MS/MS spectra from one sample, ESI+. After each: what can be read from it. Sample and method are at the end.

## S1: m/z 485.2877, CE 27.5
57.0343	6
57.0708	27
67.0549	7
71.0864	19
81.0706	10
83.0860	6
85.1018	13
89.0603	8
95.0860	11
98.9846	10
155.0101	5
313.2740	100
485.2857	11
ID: A weak lead: LPG 16:0, C22H45O9P, [M+H]+. (p = 0.67).
Assigned peaks: 57.0343: C3H5O+; 57.0708: C4H9+; 67.0549: C5H7+; 71.0864: C5H11+; 81.0706: C6H9+; 83.0860: C6H11+; 85.1018: C6H13+; 89.0603: C4H9O2+; 95.0860: C7H11+; 98.9846: H4O4P+; 155.0101: C3H8O5P+; 313.2740: C19H37O3+ (loss of C3H9O6P); 485.2857: precursor

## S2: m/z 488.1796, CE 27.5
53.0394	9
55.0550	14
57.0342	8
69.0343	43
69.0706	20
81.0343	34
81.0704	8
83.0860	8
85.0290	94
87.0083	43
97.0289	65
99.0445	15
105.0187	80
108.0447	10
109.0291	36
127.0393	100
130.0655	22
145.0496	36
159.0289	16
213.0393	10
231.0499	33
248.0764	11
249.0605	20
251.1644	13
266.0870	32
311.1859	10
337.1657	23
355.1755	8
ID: Candidate ion formulas, none certain: C20H31N3O9P+ 0.28. By mass alone: 159.0289 C6H7O5+, 145.0496 C6H9O4+, 130.0655 C9H8N+, 127.0393 C6H7O3+, 109.0291 C6H5O2+, 108.0447 C6H6NO+, 105.0187 C3H5O4+, 99.0445 C5H7O2+, 97.0289 C5H5O2+, 87.0083 C3H3O3+, 85.0290 C4H5O2+, 83.0860 C6H11+, 81.0704 C6H9+.

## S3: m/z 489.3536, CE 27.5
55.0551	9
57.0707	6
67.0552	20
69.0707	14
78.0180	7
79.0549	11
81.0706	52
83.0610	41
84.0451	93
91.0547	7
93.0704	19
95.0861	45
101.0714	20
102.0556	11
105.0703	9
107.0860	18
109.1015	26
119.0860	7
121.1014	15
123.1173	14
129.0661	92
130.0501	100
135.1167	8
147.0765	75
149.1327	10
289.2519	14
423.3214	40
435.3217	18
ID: By mass alone: 149.1327 C11H17+, 147.0765 C5H11N2O3+, 135.1167 C10H15+, 130.0501 C5H8NO3+, 129.0661 C5H9N2O2+, 123.1173 C9H15+, 121.1014 C9H13+, 119.0860 C9H11+, 109.1015 C8H13+, 107.0860 C8H11+, 105.0703 C8H9+, 102.0556 C4H8NO2+, 101.0714 C4H9N2O+, 95.0861 C7H11+, 93.0704 C7H9+, 91.0547 C7H7+, 83.0610 C4H7N2+, 79.0549 C6H7+.

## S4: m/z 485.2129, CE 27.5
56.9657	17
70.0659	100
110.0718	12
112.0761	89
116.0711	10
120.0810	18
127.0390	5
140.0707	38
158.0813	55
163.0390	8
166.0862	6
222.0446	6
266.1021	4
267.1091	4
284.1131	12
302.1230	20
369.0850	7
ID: By mass alone: 158.0813 C7H12NO3+, 140.0707 C7H10NO2+, 120.0810 C8H10N+, 116.0711 C5H10NO2+, 112.0761 C6H10NO+, 110.0718 C5H8N3+.

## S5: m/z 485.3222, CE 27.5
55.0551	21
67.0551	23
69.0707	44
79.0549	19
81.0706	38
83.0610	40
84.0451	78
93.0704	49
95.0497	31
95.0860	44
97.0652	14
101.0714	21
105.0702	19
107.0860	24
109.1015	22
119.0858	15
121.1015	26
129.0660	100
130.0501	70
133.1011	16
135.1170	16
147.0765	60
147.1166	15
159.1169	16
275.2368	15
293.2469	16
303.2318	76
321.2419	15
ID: Ion C25H45N2O7+, likely [M+H]+ of C25H44N2O7; structure open. Class: Carboxylic acids and derivatives. (p = 0.81).
Assigned peaks: 55.0551: C4H7+; 67.0551: C5H7+; 69.0707: C5H9+; 79.0549: C6H7+; 81.0706: C6H9+; 83.0610: C4H7N2+; 84.0451: C4H6NO+; 93.0704: C7H9+; 95.0497: C6H7O+; 95.0860: C7H11+; 97.0652: C6H9O+; 101.0714: C4H9N2O+; 105.0702: C8H9+; 107.0860: C8H11+; 109.1015: C8H13+; 119.0858: C9H11+; 121.1015: C9H13+; 129.0660: C5H9N2O2+; 130.0501: C5H8NO3+; 133.1011: C10H13+; 135.1170: C10H15+; 147.0765: C5H11N2O3+; 147.1166: C11H15+; 159.1169: C12H15+; 275.2368: C19H31O+; 303.2318: C20H31O2+ (loss of C5H14N2O5)

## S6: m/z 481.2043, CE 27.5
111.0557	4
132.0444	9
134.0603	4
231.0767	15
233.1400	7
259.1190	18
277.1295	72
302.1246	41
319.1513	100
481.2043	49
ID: Losses from the precursor: C6H10O5 to 319.1513. By mass alone: 132.0444 C8H6NO+.

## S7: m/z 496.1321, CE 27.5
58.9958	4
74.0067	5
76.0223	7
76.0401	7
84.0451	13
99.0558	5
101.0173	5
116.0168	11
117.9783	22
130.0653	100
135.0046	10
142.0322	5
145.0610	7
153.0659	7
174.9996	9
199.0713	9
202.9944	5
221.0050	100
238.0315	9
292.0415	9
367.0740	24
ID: Candidate ion formulas, none certain: C20H26N5O6S2+ 0.13. By mass alone: 153.0659 C7H9N2O2+, 145.0610 C5H9N2O3+, 130.0653 C9H8N+, 84.0451 C4H6NO+.

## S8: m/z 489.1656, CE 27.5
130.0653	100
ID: Candidate ion formulas, none certain: C27H25N2O7+ 0.73. The first would be C27H24N2O7 as [M+H]+. By mass alone: 130.0653 C9H8N+.

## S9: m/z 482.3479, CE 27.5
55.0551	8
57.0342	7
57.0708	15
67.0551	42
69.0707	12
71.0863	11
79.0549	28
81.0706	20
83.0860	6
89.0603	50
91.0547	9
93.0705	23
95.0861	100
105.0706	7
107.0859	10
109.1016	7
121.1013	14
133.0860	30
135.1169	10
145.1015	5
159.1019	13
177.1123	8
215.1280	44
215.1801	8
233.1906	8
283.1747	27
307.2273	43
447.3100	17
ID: Ion formula probably C27H48NO6+. This spectrum alone may not be enough to confirm it. (p = 0.62).
Assigned peaks: 55.0551: C4H7+; 57.0342: C3H5O+; 57.0708: C4H9+; 67.0551: C5H7+; 69.0707: C5H9+; 71.0863: C5H11+; 79.0549: C6H7+; 81.0706: C6H9+; 83.0860: C6H11+; 91.0547: C7H7+; 93.0705: C7H9+; 95.0861: C7H11+; 105.0706: C8H9+; 107.0859: C8H11+; 109.1016: C8H13+; 121.1013: C9H13+; 135.1169: C10H15+; 145.1015: C11H13+; 159.1019: C8H15O3+; 215.1280: C11H19O4+; 215.1801: C16H23+; 233.1906: C16H25O+; 307.2273: C19H31O3+ (loss of C8H17NO3)

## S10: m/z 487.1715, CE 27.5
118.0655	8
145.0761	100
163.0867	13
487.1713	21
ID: Candidate ion formulas, none certain: C24H27N2O9+ 0.78. The first would be C24H26N2O9 as [M+H]+. If C24H27N2O9+: fragments: 163.0867 C9H11N2O+, 145.0761 C9H9N2+, 118.0655 C8H8N+.

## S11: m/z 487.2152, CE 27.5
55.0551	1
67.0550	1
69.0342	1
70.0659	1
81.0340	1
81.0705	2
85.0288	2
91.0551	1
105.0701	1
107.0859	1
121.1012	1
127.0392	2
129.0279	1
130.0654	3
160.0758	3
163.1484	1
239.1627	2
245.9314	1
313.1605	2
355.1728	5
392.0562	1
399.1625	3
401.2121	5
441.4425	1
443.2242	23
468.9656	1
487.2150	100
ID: Ion C21H36NaO11+, likely [M+Na]+ of C21H36O11; structure open.

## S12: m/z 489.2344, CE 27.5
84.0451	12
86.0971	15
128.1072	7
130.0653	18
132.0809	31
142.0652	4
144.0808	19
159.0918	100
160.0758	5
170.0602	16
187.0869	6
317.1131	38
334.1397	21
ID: Ion C24H33N4O7+, likely [M+H]+ of C24H32N4O7; structure open. (p = 0.83).
Assigned peaks: 84.0451: C4H6NO+; 86.0971: C5H12N+; 128.1072: C7H14NO+; 130.0653: C9H8N+; 132.0809: C9H10N+; 142.0652: C10H8N+; 144.0808: C10H10N+; 159.0918: C10H11N2+; 160.0758: C10H10NO+; 170.0602: C11H8NO+; 187.0869: C11H11N2O+; 317.1131: C16H17N2O5+ (loss of C8H16N2O2); 334.1397: C16H20N3O5+ (loss of C8H13NO2)

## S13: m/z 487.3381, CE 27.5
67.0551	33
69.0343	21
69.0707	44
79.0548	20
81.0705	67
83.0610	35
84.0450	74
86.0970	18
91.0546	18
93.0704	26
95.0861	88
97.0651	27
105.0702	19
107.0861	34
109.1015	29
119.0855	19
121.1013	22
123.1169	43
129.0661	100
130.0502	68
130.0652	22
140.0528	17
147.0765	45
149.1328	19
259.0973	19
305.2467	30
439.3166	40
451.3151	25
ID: Candidate ion formulas, none certain: C25H47N2O7+ 0.56. If C25H47N2O7+: assigned ions: 439.3166 C24H43N2O5+, 259.0973 C15H15O4+, 149.1328 C11H17+, 147.0765 C5H11N2O3+, 130.0652 C9H8N+, 130.0502 C5H8NO3+, 129.0661 C5H9N2O2+, 123.1169 C9H15+, 121.1013 C9H13+, 119.0855 C9H11+, 109.1015 C8H13+, 107.0861 C8H11+, 105.0702 C8H9+, 97.0651 C6H9O+, 95.0861 C7H11+, 93.0704 C7H9+, 91.0546 C7H7+, 86.0970 C5H12N+, 84.0450 C4H6NO+, 83.0610 C4H7N2+, 81.0705 C6H9+, 79.0548 C6H7+, 69.0707 C5H9+, 69.0343 C4H5O+, 67.0551 C5H7+.

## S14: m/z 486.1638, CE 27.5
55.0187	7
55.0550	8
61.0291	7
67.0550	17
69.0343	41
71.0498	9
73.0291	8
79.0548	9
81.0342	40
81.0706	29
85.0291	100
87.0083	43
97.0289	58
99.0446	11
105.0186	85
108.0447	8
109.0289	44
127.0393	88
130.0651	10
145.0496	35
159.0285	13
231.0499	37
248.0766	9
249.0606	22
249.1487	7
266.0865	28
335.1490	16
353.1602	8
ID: Ion formula probably C18H32NO12S+. (p = 0.57).
Assigned peaks: 55.0187: C3H3O+; 55.0550: C4H7+; 61.0291: C2H5O2+; 67.0550: C5H7+; 69.0343: C4H5O+; 71.0498: C4H7O+; 73.0291: C3H5O2+; 79.0548: C6H7+; 81.0342: C5H5O+; 81.0706: C6H9+; 85.0291: C4H5O2+; 87.0083: C3H3O3+; 97.0289: C5H5O2+; 99.0446: C5H7O2+; 105.0186: C3H5O4+; 109.0289: C6H5O2+; 127.0393: C6H7O3+; 145.0496: C6H9O4+; 159.0285: C6H7O5+; 231.0499: C9H11O7+; 248.0766: C9H14NO7+; 249.0606: C9H13O8+; 249.1487: C15H21O3+

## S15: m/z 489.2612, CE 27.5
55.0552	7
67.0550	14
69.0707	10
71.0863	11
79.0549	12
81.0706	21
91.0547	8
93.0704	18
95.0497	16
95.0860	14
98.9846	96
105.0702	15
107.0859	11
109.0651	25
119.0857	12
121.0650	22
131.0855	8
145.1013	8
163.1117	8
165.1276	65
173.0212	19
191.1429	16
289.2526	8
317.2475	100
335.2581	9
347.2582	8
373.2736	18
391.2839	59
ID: By mass alone: 165.1276 C11H17O+, 163.1117 C11H15O+, 145.1013 C11H13+, 131.0855 C10H11+, 121.0650 C8H9O+, 119.0857 C9H11+, 109.0651 C7H9O+, 107.0859 C8H11+, 105.0702 C8H9+, 95.0860 C7H11+, 95.0497 C6H7O+, 93.0704 C7H9+, 91.0547 C7H7+, 81.0706 C6H9+.

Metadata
Study organism: Raphanus sativus
Mass spectrometer: Q Exactive
Dataset: Reference metabolome of Raphanus sativus, several tissues, redundant spectra removed
